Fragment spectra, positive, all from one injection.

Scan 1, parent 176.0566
75.0267/184 | 130.0648/511 | 134.0356/221 (C6H4N3O+ loss of CH2N2) | 158.0462/527 (C7H4N5+ loss of H2O) | 158.0594/437 | 159.0302/1262 | 176.0569/10000 (C7H6N5O+ precursor)
Interpretation: [M+H]+ of C7H5N5O, probably N#Cc1c[nH]c2nc(N)[nH]c(=O)c12. Likely class: Pyrrolopyrimidines. Retention time: 232 s.
Ranked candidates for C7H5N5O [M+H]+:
- N#Cc1c[nH]c2nc(N)[nH]c(=O)c12 0.80
- 2-amino-8-ethynyl-1,7-dihydropurin-6-one, C#Cc1nc2nc(N)[nH]c(=O)c2[nH]1 0.05
- other 0.15

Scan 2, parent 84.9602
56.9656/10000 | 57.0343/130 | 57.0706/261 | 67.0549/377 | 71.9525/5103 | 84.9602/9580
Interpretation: Likely inorganic or metal-containing ion. Retention time: 233 s.

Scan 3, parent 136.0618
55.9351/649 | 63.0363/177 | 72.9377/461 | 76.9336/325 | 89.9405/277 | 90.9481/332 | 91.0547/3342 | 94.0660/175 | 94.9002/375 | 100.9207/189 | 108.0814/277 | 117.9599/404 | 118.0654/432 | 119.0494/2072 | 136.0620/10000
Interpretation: Ion formula C5H6N5+; adduct and structure open. Retention time: 234 s.

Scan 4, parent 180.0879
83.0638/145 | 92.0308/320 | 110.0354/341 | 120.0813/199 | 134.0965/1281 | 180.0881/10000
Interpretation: By mass alone: 134.0965 C9H12N+, 120.0813 C8H10N+, 110.0354 C4H4N3O+. Often a marker: 120.0813 (phenylalanine immonium); isomers are possible. Retention time: 234 s.

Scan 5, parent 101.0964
53.0394/105 | 55.0550/6001 (C4H7+ loss of C2H6O) | 57.0707/318 | 59.0499/848 (C3H7O+ loss of C3H6) | 59.9309/306 | 72.9378/254 | 83.0861/10000 (C6H11+ loss of H2O) | 90.9484/108 | 101.0965/2024 (C6H13O+ precursor)
Interpretation: Likely formula C6H12O ([M+H]+, ion C6H13O+). Retention time: 235 s.

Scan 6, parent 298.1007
87.9748/260 | 152.8324/306 | 153.0394/2140 (C4H9O6+) | 164.0317/1304 | 186.0005/306 | 196.0585/1418 (C7H11NNaO4+) | 198.2321/386 | 210.1225/360 (C8H17N3NaO2+ loss of C2O4) | 212.1634/440 | 216.0381/1172 | 221.0530/2578 | 223.0690/7256 (C8H12N2NaO4+ loss of C2H5NO2) | 226.0683/396 | 239.0640/3438 (C8H12N2NaO5+ loss of C2H5NO) | 248.0646/1124 | 255.0946/2178 | 266.0736/1631 | 280.0903/6621 | 282.0512/1077 | 284.0295/896 | 298.1013/10000 (C10H17N3NaO6+ precursor)
Interpretation: Likely formula C10H17N3O6 ([M+Na]+, ion C10H17N3NaO6+). Retention time: 236 s.

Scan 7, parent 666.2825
84.0450/597 (C4H6NO+) | 92.0372/317 | 102.0555/425 (C4H8NO2+) | 103.0130/187 | 116.0710/492 (C5H10NO2+) | 125.8787/179 | 126.0552/2676 (C6H8NO2+) | 128.0707/3384 (C6H10NO2+) | 130.0495/360 | 138.0550/2039 (C7H8NO2+) | 144.0657/906 (C6H10NO3+) | 168.0660/778 (C8H10NO3+) | 173.0922/3054 (C7H13N2O3+) | 174.0764/691 (C7H12NO4+) | 186.0767/674 (C8H12NO4+) | 191.1027/10000 (C7H15N2O4+) | 211.1102/212 | 235.1093/255 | 239.1021/504 | 257.1133/1317 (C11H17N2O5+) | 301.1395/1268 | 302.1351/1013 (C12H20N3O6+) | 320.1454/3235 | 329.1353/213 | 463.2054/1083 (C18H31N4O10+)
Interpretation: Tentatively CC(=O)NC1C(O)OC(CO)C(O)C1OC(C)C(=O)NC(C)C(=O)NC(CCC(=O)NC(CCCC(N)C(=O)O)C(=O)O)C(=O)O or a related isomer (C26H43N5O15, [M+H]+). Retention time: 238 s.
Ranked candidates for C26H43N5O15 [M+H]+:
- CC(=O)NC1C(O)OC(CO)C(O)C1OC(C)C(=O)NC(C)C(=O)NC(CCC(=O)NC(CCCC(N)C(=O)O)C(=O)O)C(=O)O 0.53
- CC(=O)NC(C=O)C(OC(C)C(=O)NC(C)C(=O)NC(CCC(=O)NC(CCCC(N)C(=O)O)C(=O)O)C(=O)O)C(O)C(O)CO 0.10
- CC(=O)NC1C(O)OC(CO)C(OC(C)C(=O)NC(C)C(=O)NC(CCC(=O)NC(CCCC(N)C(=O)O)C(=O)O)C(=O)O)C1O 0.05
- CC(=O)NC1C(O)OC(CO)C(O)C1OC(C)C(=O)NC(C)C(=O)NC(CCC(=O)O)C(=O)NC(CCCC(N)C(=O)O)C(=O)O 0.03
- other 0.29

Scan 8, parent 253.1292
54.0572/60 | 59.0610/112 | 81.0452/520 (C4H5N2+) | 84.9602/139 | 96.0043/73 | 98.9845/561 | 107.0608/146 | 110.0713/403 (C5H8N3+) | 122.0714/3076 (C6H8N3+) | 139.0979/311 (C6H11N4+) | 149.0826/313 (C7H9N4+) | 165.1134/5425 (C8H13N4+ loss of C3H4O3) | 193.1083/826 (C9H13N4O+ loss of C2H4O2) | 235.1186/96 | 236.1028/101 | 253.1294/10000 (C11H17N4O3+ precursor)
Interpretation: Likely formula C11H16N4O3 ([M+H]+, ion C11H17N4O3+). Retention time: 239 s.
Ranked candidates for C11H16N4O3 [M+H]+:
- CC(=O)OC(C)C(=O)NCc1cnc(C)nc1N (in silico) 0.18
- other 0.82

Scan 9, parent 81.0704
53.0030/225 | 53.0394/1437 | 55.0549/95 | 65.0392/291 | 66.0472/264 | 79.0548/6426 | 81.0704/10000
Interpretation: Precursor loses C2H4 to 53.0394. By mass alone: 79.0548 C6H7+. Retention time: 239 s.

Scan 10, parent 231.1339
54.9637/519 | 80.8789/479 | 84.9603/1016 | 135.0917/820 (C8H11N2+ loss of C2H8O4) | 137.0601/1465 (C8H9O2+ loss of C2H10N2O2) | 163.0875/1594 (C9H11N2O+ loss of CH8O3) | 171.1501/930 | 174.9007/820 | 186.1123/580 (C9H16NO3+ loss of CH3NO) | 213.1247/1757 (C10H17N2O3+ loss of H2O) | 231.1337/10000 (C10H19N2O4+ precursor)
Interpretation: Ion formula probably C10H19N2O4+. Retention time: 240 s.
Ranked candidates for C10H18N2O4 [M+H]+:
- CC(=O)NC1CN2CCC(O)C2C(O)C1O 0.09
- CC(=O)NC1C(O)CCN2CC(O)C(O)C12 0.03
- other 0.88

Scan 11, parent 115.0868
50.9544/114 | 53.0394/126 | 55.0185/155 | 55.0550/7168 (C4H7+ loss of CH4N2O) | 55.9352/1946 | 56.0137/186 | 56.9656/196 | 57.0705/162 | 57.9356/504 | 59.0499/2761 (C3H7O+ loss of C2H4N2) | 69.0705/388 | 70.0658/310 | 70.9587/134 | 72.0814/3215 (C4H10N+ loss of HNCO) | 72.9377/3699 | 73.0654/328 | 73.9304/903 | 73.9382/3091 | 74.9381/355 | 77.9593/128 | 88.9690/201 | 90.9481/1541 | 91.0543/132 | 91.9486/1272 | 92.9480/173 | 97.0284/180 | 97.0652/190 | 97.1016/390 | 98.0604/9858 (C5H8NO+ loss of NH3) | 115.0869/10000 (C5H11N2O+ precursor)
Interpretation: Likely formula C5H10N2O ([M+H]+, ion C5H11N2O+). Retention time: 242 s.
Ranked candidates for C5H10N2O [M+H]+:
- pyrrolidine-1-carboxamide, NC(=O)N1CCCC1 0.45
- 1,3-diazepan-2-one, O=C1NCCCCN1 0.12
- other 0.43

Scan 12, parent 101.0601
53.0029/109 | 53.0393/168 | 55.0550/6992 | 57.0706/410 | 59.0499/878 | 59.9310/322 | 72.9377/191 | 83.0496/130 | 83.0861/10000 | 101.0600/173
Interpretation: Likely formula C5H8O2 ([M+H]+, ion C5H9O2+). Much of the strong signal is not assigned to this ion. Retention time: 242 s.

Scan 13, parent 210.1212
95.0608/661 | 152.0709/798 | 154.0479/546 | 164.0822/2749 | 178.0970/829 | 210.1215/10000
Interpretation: Precursor loses CH4O to 178.0970. Retention time: 243 s.

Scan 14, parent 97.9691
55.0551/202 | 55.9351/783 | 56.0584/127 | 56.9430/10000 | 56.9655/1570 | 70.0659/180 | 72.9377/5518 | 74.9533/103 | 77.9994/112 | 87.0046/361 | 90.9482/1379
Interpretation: Likely inorganic or metal-containing ion. Retention time: 243 s.

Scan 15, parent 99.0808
53.0393/464 (C4H5+ loss of C2H6O) | 55.0550/1502 (C4H7+ loss of C2H4O) | 56.9430/428 | 56.9655/480 | 57.0343/462 (C3H5O+ loss of C3H6) | 57.9355/1768 | 57.9434/487 | 65.0392/106 | 69.0705/120 | 71.0498/287 | 72.9378/237 | 73.9382/244 | 77.9993/111 | 79.0548/2439 | 81.0704/10000 (C6H9+ loss of H2O) | 87.0045/411 | 88.0048/743 | 97.0100/285 | 99.0808/3028 (C6H11O+ precursor)
Interpretation: Likely formula C6H10O ([M+H]+, ion C6H11O+). Retention time: 244 s.
Ranked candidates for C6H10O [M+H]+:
- Cyclohexanone, O=C1CCCCC1 0.10
- other 0.90

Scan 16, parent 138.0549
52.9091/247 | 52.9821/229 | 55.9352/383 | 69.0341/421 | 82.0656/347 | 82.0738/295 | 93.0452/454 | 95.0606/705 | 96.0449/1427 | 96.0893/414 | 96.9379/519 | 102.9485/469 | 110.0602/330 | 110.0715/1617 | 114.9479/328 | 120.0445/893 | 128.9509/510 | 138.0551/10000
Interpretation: Ion formula probably C7H8NO2+. Retention time: 245 s.

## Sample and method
Organism or sample type: Caenorhabditis elegans
Instrument: Q Exactive HF
Sample metadata: material: worm body (endo-metabolome); method: MS2 acquisition: top5; genotype: wild type (N2)
Title: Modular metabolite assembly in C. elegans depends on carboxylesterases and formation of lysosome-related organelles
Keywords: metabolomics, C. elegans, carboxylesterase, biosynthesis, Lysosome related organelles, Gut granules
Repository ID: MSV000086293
